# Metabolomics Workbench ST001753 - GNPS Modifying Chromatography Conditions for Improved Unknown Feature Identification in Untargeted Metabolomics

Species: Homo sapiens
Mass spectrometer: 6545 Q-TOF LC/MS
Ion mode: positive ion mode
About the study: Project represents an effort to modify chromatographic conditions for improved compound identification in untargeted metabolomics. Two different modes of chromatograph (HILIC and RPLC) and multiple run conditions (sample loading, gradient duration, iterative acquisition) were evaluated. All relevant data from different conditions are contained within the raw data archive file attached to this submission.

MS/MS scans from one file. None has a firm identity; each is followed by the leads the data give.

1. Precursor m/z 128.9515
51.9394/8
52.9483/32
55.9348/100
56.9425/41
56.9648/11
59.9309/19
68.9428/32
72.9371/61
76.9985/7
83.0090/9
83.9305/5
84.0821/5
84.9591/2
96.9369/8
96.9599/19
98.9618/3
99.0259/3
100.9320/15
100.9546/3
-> Likely inorganic or metal-containing ion.

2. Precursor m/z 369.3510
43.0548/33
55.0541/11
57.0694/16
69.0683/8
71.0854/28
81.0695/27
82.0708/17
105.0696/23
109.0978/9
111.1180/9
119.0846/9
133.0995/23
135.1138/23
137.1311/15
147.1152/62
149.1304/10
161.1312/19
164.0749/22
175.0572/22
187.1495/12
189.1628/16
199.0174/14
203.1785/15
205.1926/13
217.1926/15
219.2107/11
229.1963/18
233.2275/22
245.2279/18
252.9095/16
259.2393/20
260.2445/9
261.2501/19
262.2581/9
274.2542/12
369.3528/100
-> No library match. No confident formula. Low-mass fragments fit 119.0846 C9H11+, 105.0696 C8H9+, 81.0695 C6H9+, 71.0854 C5H11+, 57.0694 C4H9+, 55.0541 C4H7+, 43.0548 C3H7+.

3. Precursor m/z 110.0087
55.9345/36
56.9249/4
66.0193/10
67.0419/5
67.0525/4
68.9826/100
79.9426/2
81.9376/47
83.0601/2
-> Likely inorganic or metal-containing ion.

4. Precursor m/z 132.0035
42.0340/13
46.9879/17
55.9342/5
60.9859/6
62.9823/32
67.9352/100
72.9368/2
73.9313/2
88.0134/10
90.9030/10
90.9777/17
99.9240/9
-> Likely inorganic or metal-containing ion.

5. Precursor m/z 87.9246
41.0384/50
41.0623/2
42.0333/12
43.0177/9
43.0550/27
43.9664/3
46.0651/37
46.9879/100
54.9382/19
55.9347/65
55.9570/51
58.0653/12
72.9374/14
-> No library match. No confident formula.

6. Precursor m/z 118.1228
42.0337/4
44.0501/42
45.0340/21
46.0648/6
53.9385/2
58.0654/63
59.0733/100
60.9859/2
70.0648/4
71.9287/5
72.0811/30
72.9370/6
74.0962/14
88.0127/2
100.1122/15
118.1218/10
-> Likely N,N-Diethylethanolamine, CCN(CC)CCO (C6H15NO, [M+H]+). Likely class: Organonitrogen compounds.
Structure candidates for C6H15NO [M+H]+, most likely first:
  N,N-Diethylethanolamine, CCN(CC)CCO: 0.80
  not listed: 0.20
Fragment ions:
  44.0501 = C2H6N+ loss of C4H10O
  45.0340 = C2H5O+ loss of C4H11N
  46.0648 = C2H8N+ loss of C4H8O
  58.0654 = C3H8N+ loss of C3H8O
  72.0811 = C4H10N+ loss of C2H6O
  74.0962 = C4H12N+ loss of C2H4O
  100.1122 = C6H14N+ loss of H2O
  118.1218 = C6H16NO+ precursor

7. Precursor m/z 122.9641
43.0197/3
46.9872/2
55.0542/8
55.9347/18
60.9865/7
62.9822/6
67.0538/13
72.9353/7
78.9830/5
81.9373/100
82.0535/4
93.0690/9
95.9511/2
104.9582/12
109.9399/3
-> Likely inorganic or metal-containing ion.

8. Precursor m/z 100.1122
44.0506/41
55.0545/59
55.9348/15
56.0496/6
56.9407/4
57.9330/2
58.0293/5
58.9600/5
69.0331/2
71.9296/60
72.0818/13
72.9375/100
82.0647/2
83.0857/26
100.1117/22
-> Composition C6H14N+; not identified further.

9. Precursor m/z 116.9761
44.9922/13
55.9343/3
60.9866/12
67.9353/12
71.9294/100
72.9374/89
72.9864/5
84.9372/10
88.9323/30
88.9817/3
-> Likely inorganic or metal-containing ion.

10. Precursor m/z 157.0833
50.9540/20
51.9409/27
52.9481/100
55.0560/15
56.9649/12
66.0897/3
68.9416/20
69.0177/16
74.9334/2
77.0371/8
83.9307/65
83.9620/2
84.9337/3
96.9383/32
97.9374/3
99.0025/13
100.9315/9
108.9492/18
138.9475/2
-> Likely inorganic or metal-containing ion.

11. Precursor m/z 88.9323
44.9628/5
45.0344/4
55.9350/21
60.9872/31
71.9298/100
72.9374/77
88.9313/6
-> Likely inorganic or metal-containing ion.

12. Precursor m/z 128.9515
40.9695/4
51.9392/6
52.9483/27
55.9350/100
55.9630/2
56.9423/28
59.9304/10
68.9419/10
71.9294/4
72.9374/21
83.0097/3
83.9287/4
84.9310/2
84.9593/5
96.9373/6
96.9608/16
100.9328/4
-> Likely inorganic or metal-containing ion.

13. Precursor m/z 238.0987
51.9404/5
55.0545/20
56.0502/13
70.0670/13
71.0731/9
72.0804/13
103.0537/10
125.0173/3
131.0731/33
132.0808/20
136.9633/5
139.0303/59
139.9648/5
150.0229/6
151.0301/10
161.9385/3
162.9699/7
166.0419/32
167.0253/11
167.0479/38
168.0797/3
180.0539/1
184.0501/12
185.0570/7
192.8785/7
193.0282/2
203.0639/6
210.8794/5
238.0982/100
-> [M+H-H2O]+ of C13H18ClNO2; best candidate, uncertain: Radafaxine, CC1NC(C)(C)COC1(O)c1cccc(Cl)c1. Likely class: Oxazinanes.
Structure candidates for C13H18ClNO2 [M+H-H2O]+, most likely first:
  Radafaxine, CC1NC(C)(C)COC1(O)c1cccc(Cl)c1: 0.64
  hydroxybupropion, CC(NC(C)(C)CO)C(=O)c1cccc(Cl)c1: 0.23
  not listed: 0.13
Fragment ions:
  55.0545 = C4H7+
  56.0502 = C3H6N+
  72.0804 = C4H10N+
  103.0537 = C8H7+
  131.0731 = C9H9N+•
  132.0808 = C9H10N+
  139.0303 = C8H8Cl+ loss of C5H9NO
  151.0301 = C9H8Cl+ loss of C4H9NO
  166.0419 = C9H9ClN+ loss of C4H8O
  167.0253 = C9H8ClO+ loss of C4H9N
  238.0982 = C13H17ClNO+ precursor

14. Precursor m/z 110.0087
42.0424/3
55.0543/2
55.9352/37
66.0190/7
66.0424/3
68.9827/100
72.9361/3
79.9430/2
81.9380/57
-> Likely inorganic or metal-containing ion.

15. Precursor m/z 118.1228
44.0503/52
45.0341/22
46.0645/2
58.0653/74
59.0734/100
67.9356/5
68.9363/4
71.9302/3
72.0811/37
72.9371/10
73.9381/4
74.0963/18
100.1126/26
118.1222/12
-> Likely N,N-Diethylethanolamine, CCN(CC)CCO (C6H15NO, [M+H]+).
Structure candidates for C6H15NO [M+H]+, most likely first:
  N,N-Diethylethanolamine, CCN(CC)CCO: 0.80
  not listed: 0.20
Fragment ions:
  44.0503 = C2H6N+ loss of C4H10O
  45.0341 = C2H5O+ loss of C4H11N
  58.0653 = C3H8N+ loss of C3H8O
  72.0811 = C4H10N+ loss of C2H6O
  74.0963 = C4H12N+ loss of C2H4O
  100.1126 = C6H14N+ loss of H2O
  118.1222 = C6H16NO+ precursor

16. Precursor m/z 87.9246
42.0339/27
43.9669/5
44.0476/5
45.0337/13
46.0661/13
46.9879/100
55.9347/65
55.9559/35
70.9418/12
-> Likely inorganic or metal-containing ion.
